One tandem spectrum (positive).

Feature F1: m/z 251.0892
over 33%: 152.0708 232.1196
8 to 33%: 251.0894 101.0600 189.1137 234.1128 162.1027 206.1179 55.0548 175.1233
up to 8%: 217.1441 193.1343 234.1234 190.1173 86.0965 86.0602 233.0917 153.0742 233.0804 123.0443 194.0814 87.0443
Composition C11H16NaO5+; not identified further. Another ion of the same compound would help confirm this. Elutes at 1.9 min.

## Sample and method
Organism or sample type: Homo sapiens
Mass spectrometer: Q Exactive
Study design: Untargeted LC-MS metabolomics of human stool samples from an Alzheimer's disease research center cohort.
Sample: material: stool
Title: U19 Stanford ADRC Samples
